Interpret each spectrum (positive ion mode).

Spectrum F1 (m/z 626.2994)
57.0340	4	C3H5O+
69.0341	100	C4H5O+
70.0349	10
87.0447	6	C4H7O2+
117.0578	6
143.0704	35	C7H11O3+
144.0694	5
155.0691	7	C8H11O3+
157.0730	5
173.0849	6
185.0780	13
211.1006	4
229.1027	4
355.1364	3
Tentative composition C27H48NO15+. Confidence 0.60. Eluted at 1.7 min.

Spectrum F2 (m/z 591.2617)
58.0359	11
69.0325	95	C4H5O+
70.0637	7
87.0390	15
123.0391	14
143.0706	100	C7H11O3+
144.0674	9
201.1021	15
211.1008	7
270.1317	6
364.1474	6
365.2218	15
388.1551	10
414.0424	5
Tentative composition C27H43O14+. A better scan would help confirm this. Confidence 0.81. Eluted at 1.7 min.

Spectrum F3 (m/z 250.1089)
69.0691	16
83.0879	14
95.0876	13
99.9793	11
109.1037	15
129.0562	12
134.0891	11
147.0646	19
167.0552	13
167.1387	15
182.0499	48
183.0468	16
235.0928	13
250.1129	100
Tentative composition C11H16N5S+. A better scan would help confirm this. Eluted at 1.8 min.

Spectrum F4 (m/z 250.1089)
55.0539	69	C4H7+
69.0307	70
79.0555	63	C6H7+
85.0745	64	C4H9N2+
95.0864	100	C7H11+
129.0492	52	C5H9N2S+
134.0438	48
140.0483	62
143.0506	65
165.0273	48
191.0715	48
196.9628	57
205.0755	51
209.1011	50
C11H16N5S+; most likely C11H15N5S as [M+H]+. No structure assigned. A better scan would help confirm this. Confidence 0.77. Eluted at 1.8 min.
Candidates for C11H15N5S [M+H]+, with the chance of each: N-(3-methylbut-2-enyl)-2-methylsulfanyl-7H-purin-6-amine, CSc1nc(NCC=C(C)C)c2[nH]cnc2n1 (0.20); none of these (0.80)

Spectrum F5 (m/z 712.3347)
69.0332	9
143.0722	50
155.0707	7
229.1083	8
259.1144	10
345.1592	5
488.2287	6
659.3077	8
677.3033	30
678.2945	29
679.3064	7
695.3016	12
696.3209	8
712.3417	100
Tentative formulas, best first: C31H54NO17+ (97% of fragment height). Mass differences fit H2O + NH3 to 677.3033. Eluted at 1.8 min.

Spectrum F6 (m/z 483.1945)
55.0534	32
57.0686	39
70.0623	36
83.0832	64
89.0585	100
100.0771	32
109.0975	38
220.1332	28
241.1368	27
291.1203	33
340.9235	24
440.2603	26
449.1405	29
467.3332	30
Fragments with one fitting formula: 89.0585 C4H9O2+, 57.0686 C4H9+, 55.0534 C4H7+. Eluted at 1.9 min.

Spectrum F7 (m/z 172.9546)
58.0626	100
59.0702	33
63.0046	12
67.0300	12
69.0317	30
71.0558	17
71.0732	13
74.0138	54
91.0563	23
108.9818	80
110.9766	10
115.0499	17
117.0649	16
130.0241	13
Tentative composition C7H3Cl2O+. A better scan would help confirm this. Some main peaks are unassigned, so the spectrum may be mixed. Eluted at 1.9 min.

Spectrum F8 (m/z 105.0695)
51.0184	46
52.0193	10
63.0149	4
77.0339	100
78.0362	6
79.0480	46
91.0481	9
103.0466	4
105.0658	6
Tentative composition C8H9+. A better scan would help confirm this. Some main peaks are unassigned, so the spectrum may be mixed. Eluted at 1.9 min.

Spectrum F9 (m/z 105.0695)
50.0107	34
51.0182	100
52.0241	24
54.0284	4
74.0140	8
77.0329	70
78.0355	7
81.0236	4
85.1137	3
Tentative composition C8H9+. A better scan would help confirm this. Some main peaks are unassigned, so the spectrum may be mixed. Eluted at 1.9 min.

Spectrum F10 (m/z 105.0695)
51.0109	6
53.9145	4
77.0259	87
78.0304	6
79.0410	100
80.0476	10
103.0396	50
Ion formula C8H9+; adduct and structure open. A better scan would help confirm this. Eluted at 2.0 min.

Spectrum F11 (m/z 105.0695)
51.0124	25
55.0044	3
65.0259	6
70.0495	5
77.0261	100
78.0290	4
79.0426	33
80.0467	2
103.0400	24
Ion formula C8H9+; adduct and structure open. A better scan would help confirm this. Some main peaks are unassigned, so the spectrum may be mixed. Eluted at 2.0 min.

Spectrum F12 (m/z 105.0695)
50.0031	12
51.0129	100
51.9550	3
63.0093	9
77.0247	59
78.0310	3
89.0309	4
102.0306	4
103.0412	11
Tentative composition C8H9+. Some main peaks are unassigned, so the spectrum may be mixed. Eluted at 2.0 min.

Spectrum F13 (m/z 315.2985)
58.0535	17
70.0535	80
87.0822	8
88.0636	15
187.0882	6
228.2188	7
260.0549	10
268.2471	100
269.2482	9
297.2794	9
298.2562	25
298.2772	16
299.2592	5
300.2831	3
Ion formula C18H39N2O2+; adduct and structure open. A better scan would help confirm this. Some main peaks are unassigned, so the spectrum may be mixed. Eluted at 2.0 min.

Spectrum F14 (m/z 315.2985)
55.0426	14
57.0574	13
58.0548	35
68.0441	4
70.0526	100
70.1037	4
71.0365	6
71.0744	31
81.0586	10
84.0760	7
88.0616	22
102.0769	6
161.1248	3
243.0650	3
C18H39N2O2+; most likely C18H38N2O2 as [M+H]+. No structure assigned. A better scan would help confirm this. Confidence 0.85. Eluted at 2.0 min.

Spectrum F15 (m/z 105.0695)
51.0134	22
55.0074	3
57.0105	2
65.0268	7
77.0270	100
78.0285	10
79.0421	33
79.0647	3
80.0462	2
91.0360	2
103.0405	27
Tentative composition C8H9+. A better scan would help confirm this. Some main peaks are unassigned, so the spectrum may be mixed. Eluted at 2.0 min.

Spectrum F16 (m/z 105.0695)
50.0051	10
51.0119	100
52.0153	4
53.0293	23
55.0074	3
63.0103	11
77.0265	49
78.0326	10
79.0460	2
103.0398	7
Tentative composition C8H9+. Some main peaks are unassigned, so the spectrum may be mixed. Eluted at 2.0 min.

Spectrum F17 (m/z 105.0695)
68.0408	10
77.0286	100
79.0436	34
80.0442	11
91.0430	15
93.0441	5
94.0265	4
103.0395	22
Tentative composition C8H9+. Eluted at 2.1 min.

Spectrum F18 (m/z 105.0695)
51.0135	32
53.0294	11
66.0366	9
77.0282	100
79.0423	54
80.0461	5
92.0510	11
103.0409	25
Tentative composition C8H9+. A better scan would help confirm this. Some main peaks are unassigned, so the spectrum may be mixed. Eluted at 2.1 min.

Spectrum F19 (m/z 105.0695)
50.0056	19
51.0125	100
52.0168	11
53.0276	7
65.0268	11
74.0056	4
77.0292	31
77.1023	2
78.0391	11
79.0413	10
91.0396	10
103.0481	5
Tentative composition C8H9+. Some main peaks are unassigned, so the spectrum may be mixed. Eluted at 2.1 min.

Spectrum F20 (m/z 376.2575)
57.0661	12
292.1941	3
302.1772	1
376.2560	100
Tentative composition C21H34N3O3+. A better scan would help confirm this. Eluted at 2.1 min.

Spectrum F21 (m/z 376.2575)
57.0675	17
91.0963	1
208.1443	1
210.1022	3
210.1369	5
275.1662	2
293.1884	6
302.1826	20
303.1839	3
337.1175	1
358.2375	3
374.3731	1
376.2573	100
Tentative composition C21H34N3O3+. A better scan would help confirm this. Eluted at 2.1 min.

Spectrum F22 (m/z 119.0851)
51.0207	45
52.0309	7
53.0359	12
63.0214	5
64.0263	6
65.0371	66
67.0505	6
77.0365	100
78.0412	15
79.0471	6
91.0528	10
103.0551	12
Ion formula C9H11+; adduct and structure open. A better scan would help confirm this. Some main peaks are unassigned, so the spectrum may be mixed. Eluted at 2.1 min.

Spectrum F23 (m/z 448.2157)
69.0331	100	C4H5O+
70.0388	4
87.0416	7
155.0690	37	C8H11O3+
156.0721	14
173.0738	5
175.0839	4
241.1128	3
259.1037	2
260.1227	4
266.2482	4
295.1450	3
394.2014	2
C20H34NO10+; most likely C20H30O10 as [M+NH4]+. No structure assigned. Likely class: Carboxylic acids and derivatives. A better scan would help confirm this. Confidence 0.89. Eluted at 2.2 min.
Candidates for C20H30O10 [M+NH4]+, with the chance of each: CC1CC(=O)OC(C)CC(=O)OC(C)CC(=O)OC(C)CC(=O)OC(C)CC(=O)O1 (0.42); none of these (0.58)

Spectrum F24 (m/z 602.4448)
57.0689	19	C4H9+
71.0834	29
73.0621	14
85.0996	29	C6H13+
87.0402	2
89.0581	100	C4H9O2+
90.0614	4
91.0590	3
117.0872	5
131.0698	6	C6H11O3+
133.0838	15	C6H13O3+
154.0421	3
171.1727	3
177.1076	7
Tentatively CCCCCCCCCOCCOCCOCCOCCOCCOCCOCCOCCOCCOCCO (C29H60O11, [M+NH4]+). Likely class: Organooxygen compounds. Confidence 0.59. Eluted at 2.2 min.
Candidates for C29H60O11 [M+NH4]+, with the chance of each: CCCCCCCCCOCCOCCOCCOCCOCCOCCOCCOCCOCCOCCO (0.59); none of these (0.41)

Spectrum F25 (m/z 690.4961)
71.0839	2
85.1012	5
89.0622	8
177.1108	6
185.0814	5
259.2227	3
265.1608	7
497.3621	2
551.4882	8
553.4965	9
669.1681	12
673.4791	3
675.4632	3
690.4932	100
Tentative composition C33H72NO13+. A better scan would help confirm this. Eluted at 2.2 min.

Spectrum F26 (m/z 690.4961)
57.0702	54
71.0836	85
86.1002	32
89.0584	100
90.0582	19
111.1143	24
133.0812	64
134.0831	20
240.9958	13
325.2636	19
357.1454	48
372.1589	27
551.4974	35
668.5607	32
Tentatively CCCCCCCCCOCCOCCOCCOCCOCCOCCOCCOCCOCCOCCOCCOCCO (C33H68O13, [M+NH4]+). Eluted at 2.2 min.

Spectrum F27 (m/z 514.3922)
57.0690	27	C4H9+
69.0330	54	C4H5O+
71.0860	34	C5H11+
73.0627	33
89.0594	100	C4H9O2+
90.0648	19
117.0915	21	C6H13O2+
133.0843	72	C6H13O3+
134.0876	23
155.0709	28	C8H11O3+
177.1116	32	C8H17O4+
215.1994	17	C13H27O2+
371.2236	13	C16H35O9+
497.3624	26	C25H53O9+ loss of NH3
Tentatively CCCCCCCCCOCCOCCOCCOCCOCCOCCOCCOCCO (C25H52O9, [M+NH4]+). Confidence 0.68. Eluted at 2.2 min.
Candidates for C25H52O9 [M+NH4]+, with the chance of each: CCCCCCCCCOCCOCCOCCOCCOCCOCCOCCOCCO (0.68); none of these (0.32)

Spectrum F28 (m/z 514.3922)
57.0681	64	C4H9+
58.0723	13
59.0490	20	C3H7O+
69.0323	71	C4H5O+
71.0849	27	C5H11+
73.0641	25	C4H9O+
85.0996	26	C6H13+
86.1033	30
87.0447	18	C4H7O2+
89.0593	100	C4H9O2+
90.0664	15
103.0740	15	C5H11O2+
133.0855	11	C6H13O3+
177.1113	13	C8H17O4+
C25H56NO9+; most likely C25H52O9 as [M+NH4]+. No structure assigned. Likely class: Organooxygen compounds. Confidence 0.89. Eluted at 2.2 min.
Candidates for C25H52O9 [M+NH4]+, with the chance of each: CCCCCCCCCOCCOCCOCCOCCOCCOCCOCCOCCO (0.46); CC(C)CCCCCCOCCOCCOCCOCCOCCOCCOCCOCCO (in silico) (0.03); none of these (0.51)

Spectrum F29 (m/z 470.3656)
57.0682	15	C4H9+
71.0841	41	C5H11+
85.0998	9	C6H13+
86.1067	6
89.0591	100	C4H9O2+
117.0915	6	C6H13O2+
127.1513	6
133.0854	59	C6H13O3+
171.1724	10	C11H23O+
177.1102	16	C8H17O4+
215.1968	8
327.1933	11
453.3423	14	C23H49O8+ loss of NH3
454.3368	7	C22H48NO8+ loss of CH4
Tentatively CCCCCCCCCOCCOCCOCCOCCOCCOCCOCCO or a related isomer (C23H48O8, [M+NH4]+). Likely class: Organooxygen compounds. Confidence 0.52. Eluted at 2.2 min.
Candidates for C23H48O8 [M+NH4]+, with the chance of each: CCCCCCCCCOCCOCCOCCOCCOCCOCCOCCO (0.41); CCC(C)CCCCCOCCOCCOCCOCCOCCOCCOCCO (in silico) (0.03); CC(C)CCCCCCOCCOCCOCCOCCOCCOCCOCCO (in silico) (0.03); none of these (0.53)

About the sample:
Source: Antarctic bacteria
MS platform: Agilent QTOF
This injection: medium: CGA; treatment: sodium nitroprusside (SNP)
Study: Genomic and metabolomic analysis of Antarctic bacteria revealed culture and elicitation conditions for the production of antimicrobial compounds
Keywords: Metabolome, Antarctic, Bacteria
